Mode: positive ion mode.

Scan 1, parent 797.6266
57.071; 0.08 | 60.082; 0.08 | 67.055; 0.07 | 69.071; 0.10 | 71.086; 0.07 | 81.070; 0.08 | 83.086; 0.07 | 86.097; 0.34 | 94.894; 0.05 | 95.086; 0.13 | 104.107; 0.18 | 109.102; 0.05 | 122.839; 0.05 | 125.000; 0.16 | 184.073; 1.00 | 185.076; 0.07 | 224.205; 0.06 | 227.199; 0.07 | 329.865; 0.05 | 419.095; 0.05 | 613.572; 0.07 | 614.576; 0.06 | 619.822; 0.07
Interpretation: Low-mass fragments fit 104.107 C5H14NO+, 95.086 C7H11+, 86.097 C5H12N+, 83.086 C6H11+, 81.070 C6H9+, 71.086 C5H11+, 69.071 C5H9+. Commonly read as 104.107 (choline), though other structures fit. It comes off at 1314 s.

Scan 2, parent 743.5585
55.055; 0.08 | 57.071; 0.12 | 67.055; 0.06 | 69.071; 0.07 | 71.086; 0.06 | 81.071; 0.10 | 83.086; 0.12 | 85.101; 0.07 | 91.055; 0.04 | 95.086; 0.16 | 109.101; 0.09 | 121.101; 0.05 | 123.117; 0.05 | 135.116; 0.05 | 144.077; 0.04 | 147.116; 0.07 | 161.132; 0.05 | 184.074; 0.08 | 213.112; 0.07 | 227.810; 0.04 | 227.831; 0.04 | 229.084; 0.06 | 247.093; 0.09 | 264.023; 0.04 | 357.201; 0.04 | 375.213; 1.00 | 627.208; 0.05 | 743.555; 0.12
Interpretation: Low-mass fragments fit 121.101 C9H13+, 109.101 C8H13+, 95.086 C7H11+, 85.101 C6H13+, 83.086 C6H11+, 81.071 C6H9+, 71.086 C5H11+. It comes off at 1318 s.

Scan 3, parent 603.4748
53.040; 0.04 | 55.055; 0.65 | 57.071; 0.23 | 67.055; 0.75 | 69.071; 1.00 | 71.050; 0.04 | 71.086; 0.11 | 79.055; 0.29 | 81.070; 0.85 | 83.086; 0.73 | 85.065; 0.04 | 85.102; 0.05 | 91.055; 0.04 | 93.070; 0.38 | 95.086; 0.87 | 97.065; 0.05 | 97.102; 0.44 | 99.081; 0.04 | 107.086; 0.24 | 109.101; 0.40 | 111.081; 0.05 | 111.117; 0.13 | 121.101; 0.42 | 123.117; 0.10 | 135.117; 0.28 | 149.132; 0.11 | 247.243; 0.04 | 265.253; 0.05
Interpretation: Low-mass fragments fit 123.117 C9H15+, 121.101 C9H13+, 111.117 C8H15+, 111.081 C7H11O+, 109.101 C8H13+, 107.086 C8H11+, 97.102 C7H13+, 97.065 C6H9O+, 95.086 C7H11+, 93.070 C7H9+, 83.086 C6H11+, 81.070 C6H9+, 79.055 C6H7+, 71.086 C5H11+, 69.071 C5H9+, 67.055 C5H7+. Candidate ion formulas, none certain: C34H68O6P+ 0.44. It comes off at 1320 s.

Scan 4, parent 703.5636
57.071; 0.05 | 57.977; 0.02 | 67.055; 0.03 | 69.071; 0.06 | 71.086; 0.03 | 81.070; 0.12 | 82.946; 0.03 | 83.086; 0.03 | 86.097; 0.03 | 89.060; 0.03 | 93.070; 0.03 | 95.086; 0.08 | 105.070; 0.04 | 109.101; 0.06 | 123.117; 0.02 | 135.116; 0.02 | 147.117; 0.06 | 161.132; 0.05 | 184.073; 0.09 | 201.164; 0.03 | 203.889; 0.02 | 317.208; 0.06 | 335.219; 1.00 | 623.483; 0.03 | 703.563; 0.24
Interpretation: Ion formula probably C45H76NaO4+. It comes off at 1321 s.

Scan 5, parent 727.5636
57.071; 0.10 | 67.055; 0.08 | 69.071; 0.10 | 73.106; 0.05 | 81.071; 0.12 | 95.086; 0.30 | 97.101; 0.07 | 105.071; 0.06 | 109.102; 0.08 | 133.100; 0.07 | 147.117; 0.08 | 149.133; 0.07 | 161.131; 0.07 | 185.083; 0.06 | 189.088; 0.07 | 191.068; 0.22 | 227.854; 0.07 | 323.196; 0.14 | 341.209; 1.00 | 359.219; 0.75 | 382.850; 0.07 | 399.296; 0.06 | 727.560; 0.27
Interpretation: Ion formula probably C47H76NaO4+. It comes off at 1321 s.

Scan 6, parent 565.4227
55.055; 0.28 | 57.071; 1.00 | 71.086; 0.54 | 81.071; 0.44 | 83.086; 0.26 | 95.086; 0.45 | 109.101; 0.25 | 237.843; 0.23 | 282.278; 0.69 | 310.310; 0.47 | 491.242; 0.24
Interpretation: Low-mass fragments fit 109.101 C8H13+, 95.086 C7H11+, 83.086 C6H11+, 81.071 C6H9+, 71.086 C5H11+. It comes off at 1333 s.

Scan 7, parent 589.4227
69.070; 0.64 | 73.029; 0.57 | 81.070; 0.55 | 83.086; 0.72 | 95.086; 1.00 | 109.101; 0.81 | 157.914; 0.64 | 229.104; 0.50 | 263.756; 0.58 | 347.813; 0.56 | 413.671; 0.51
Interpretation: Probably PA 29:0, C32H63O8P, as [M+H-H2O]+. A better scan would help confirm this. (p = 0.75). It comes off at 1333 s.
Annotated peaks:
- 69.070 = C5H9+
- 73.029 = C3H5O2+
- 81.070 = C6H9+
- 83.086 = C6H11+
- 95.086 = C7H11+
- 109.101 = C8H13+

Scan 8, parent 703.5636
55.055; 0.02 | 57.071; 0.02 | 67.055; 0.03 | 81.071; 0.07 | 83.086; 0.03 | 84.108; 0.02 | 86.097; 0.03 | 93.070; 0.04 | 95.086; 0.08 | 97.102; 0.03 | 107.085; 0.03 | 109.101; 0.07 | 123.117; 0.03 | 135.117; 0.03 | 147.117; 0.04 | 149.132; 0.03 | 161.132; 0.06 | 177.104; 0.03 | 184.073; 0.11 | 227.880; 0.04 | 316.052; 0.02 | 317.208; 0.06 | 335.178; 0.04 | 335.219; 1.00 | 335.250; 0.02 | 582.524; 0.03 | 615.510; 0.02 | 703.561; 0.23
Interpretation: Ion formula probably C45H76NaO4+. It comes off at 1343 s.

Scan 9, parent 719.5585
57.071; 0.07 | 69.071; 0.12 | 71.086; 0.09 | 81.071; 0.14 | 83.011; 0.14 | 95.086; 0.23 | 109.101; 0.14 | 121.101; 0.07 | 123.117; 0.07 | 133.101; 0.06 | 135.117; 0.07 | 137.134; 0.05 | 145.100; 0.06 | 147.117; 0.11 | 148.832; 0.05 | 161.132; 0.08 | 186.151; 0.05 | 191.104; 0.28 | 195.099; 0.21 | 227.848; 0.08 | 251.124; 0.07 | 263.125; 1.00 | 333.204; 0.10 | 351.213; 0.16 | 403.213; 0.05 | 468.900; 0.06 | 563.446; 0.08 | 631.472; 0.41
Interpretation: Ion formula probably C45H76NaO5+. (p = 0.55). It comes off at 1347 s.
Annotated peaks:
- 57.071 = C4H9+
- 69.071 = C5H9+
- 71.086 = C5H11+
- 81.071 = C6H9+
- 83.011 = C2H4NaO2+
- 95.086 = C7H11+
- 109.101 = C8H13+
- 121.101 = C9H13+
- 123.117 = C9H15+
- 133.101 = C10H13+
- 135.117 = C10H15+
- 137.134 = C10H17+
- 147.117 = C11H15+
- 161.132 = C12H17+
- 191.104 = C10H16NaO2+
- 195.099 = C9H16NaO3+
- 563.446 = C36H60NaO3+
- 631.472 = C40H64NaO4+

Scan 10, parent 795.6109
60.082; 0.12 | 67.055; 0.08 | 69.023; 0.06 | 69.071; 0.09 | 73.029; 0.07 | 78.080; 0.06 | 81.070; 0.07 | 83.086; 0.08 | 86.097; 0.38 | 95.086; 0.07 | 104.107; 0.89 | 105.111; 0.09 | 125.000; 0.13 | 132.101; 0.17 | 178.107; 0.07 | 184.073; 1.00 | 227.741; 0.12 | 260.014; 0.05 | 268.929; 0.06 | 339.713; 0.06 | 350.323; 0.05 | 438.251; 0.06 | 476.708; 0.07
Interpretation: Low-mass fragments fit 104.107 C5H14NO+, 95.086 C7H11+, 86.097 C5H12N+, 83.086 C6H11+, 81.070 C6H9+, 73.029 C3H5O2+. Commonly read as 104.107 (choline), though other structures fit. It comes off at 1352 s.

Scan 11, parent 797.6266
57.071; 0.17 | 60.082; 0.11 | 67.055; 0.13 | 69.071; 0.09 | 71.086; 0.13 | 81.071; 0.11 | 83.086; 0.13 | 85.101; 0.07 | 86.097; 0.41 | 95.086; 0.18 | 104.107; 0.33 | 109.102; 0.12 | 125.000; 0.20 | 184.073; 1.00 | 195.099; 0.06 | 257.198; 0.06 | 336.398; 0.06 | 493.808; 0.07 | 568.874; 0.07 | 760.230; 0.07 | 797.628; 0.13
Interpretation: Low-mass fragments fit 109.102 C8H13+, 104.107 C5H14NO+, 95.086 C7H11+, 86.097 C5H12N+, 85.101 C6H13+, 83.086 C6H11+, 81.071 C6H9+, 69.071 C5H9+, 67.055 C5H7+. Commonly read as 104.107 (choline), though other structures fit. It comes off at 1352 s.

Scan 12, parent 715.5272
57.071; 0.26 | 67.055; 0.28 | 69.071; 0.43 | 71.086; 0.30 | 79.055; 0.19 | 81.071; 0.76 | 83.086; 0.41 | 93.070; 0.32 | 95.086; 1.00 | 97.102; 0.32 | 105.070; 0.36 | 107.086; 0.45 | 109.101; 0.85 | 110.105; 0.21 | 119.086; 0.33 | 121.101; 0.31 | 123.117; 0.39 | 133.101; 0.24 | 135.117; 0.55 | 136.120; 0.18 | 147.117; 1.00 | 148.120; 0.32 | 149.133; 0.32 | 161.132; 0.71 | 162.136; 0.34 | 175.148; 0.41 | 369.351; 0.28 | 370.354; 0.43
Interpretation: Low-mass fragments fit 133.101 C10H13+, 123.117 C9H15+, 119.086 C9H11+, 109.101 C8H13+, 107.086 C8H11+, 105.070 C8H9+, 97.102 C7H13+, 95.086 C7H11+, 93.070 C7H9+, 83.086 C6H11+, 81.071 C6H9+, 79.055 C6H7+, 67.055 C5H7+. It comes off at 1355 s.

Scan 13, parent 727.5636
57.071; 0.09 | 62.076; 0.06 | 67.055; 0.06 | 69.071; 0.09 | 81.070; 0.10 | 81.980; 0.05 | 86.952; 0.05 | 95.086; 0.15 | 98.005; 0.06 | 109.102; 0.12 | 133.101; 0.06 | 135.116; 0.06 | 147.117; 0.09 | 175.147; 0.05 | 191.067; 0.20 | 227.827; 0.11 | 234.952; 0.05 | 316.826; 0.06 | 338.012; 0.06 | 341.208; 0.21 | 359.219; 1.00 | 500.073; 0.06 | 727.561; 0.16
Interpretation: Low-mass fragments fit 109.102 C8H13+, 95.086 C7H11+, 81.070 C6H9+, 67.055 C5H7+. It comes off at 1355 s.

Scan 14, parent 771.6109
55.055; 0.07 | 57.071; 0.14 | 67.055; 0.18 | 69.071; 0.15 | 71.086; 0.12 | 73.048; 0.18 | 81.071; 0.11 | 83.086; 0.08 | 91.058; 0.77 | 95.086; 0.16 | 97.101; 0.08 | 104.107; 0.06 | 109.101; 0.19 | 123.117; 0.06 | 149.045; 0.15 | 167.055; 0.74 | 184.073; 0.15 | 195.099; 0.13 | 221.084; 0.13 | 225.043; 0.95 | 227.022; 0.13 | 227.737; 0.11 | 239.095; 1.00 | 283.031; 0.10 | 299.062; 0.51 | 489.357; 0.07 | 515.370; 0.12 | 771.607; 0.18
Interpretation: Likely siloxane background ion. (p = 0.95). It comes off at 1365 s.

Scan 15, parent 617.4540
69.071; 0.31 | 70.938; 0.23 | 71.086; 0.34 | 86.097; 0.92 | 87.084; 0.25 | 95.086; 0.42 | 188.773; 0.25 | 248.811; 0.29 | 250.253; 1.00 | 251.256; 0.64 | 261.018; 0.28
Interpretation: Low-mass fragments fit 95.086 C7H11+, 86.097 C5H12N+. Commonly read as 86.097 (leucine or isoleucine immonium), though other structures fit. It comes off at 1367 s.

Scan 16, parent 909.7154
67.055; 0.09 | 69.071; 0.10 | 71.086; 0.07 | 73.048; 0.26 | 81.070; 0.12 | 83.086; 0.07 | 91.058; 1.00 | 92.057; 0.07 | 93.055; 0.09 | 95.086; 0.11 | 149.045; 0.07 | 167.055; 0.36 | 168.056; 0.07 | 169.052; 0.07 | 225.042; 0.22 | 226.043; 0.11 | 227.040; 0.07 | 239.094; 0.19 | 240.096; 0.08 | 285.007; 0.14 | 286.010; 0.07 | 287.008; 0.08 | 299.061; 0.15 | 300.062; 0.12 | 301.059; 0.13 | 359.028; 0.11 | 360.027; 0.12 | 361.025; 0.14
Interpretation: Low-mass fragments fit 149.045 C5H9O5+, 95.086 C7H11+, 93.055 C3H9O3+, 83.086 C6H11+, 81.070 C6H9+, 71.086 C5H11+, 69.071 C5H9+. It comes off at 1373 s.

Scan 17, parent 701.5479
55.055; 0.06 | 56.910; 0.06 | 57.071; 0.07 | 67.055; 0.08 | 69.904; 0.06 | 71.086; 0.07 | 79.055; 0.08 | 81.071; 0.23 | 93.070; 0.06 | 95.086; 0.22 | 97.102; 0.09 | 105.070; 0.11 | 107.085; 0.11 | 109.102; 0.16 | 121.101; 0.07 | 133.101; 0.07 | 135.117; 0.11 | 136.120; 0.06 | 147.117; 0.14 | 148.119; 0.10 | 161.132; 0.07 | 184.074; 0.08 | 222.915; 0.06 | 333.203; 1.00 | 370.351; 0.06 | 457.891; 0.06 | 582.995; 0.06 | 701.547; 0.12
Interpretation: Ion formula probably C45H74NaO4+. It comes off at 1375 s.

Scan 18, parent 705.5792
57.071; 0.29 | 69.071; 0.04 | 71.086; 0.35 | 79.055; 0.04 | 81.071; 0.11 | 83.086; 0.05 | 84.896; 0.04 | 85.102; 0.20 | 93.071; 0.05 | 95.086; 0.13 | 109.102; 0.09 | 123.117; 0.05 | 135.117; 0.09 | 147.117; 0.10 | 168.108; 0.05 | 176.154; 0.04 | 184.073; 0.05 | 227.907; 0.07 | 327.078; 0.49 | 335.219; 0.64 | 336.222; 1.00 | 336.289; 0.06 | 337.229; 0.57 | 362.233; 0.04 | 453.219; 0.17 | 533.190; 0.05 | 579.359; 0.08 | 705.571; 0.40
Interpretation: Low-mass fragments fit 135.117 C10H15+, 123.117 C9H15+, 109.102 C8H13+, 95.086 C7H11+, 85.102 C6H13+, 83.086 C6H11+, 71.086 C5H11+. It comes off at 1375 s.

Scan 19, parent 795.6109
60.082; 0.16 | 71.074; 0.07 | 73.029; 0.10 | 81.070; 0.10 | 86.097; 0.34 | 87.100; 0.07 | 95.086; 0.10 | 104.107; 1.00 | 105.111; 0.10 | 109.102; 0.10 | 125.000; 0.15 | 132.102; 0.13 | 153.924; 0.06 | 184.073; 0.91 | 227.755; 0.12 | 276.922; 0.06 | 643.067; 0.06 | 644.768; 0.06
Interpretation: Low-mass fragments fit 132.102 C6H14NO2+, 109.102 C8H13+, 104.107 C5H14NO+, 95.086 C7H11+, 86.097 C5H12N+, 81.070 C6H9+, 73.029 C3H5O2+. Commonly read as 104.107 (choline), though other structures fit. It comes off at 1381 s.

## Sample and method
Species: Homo sapiens
MS platform: Q Exactive Plus
Sample: material: blood plasma; clinical group: lean, no diabetes; extract: MTBE/methanol
Study: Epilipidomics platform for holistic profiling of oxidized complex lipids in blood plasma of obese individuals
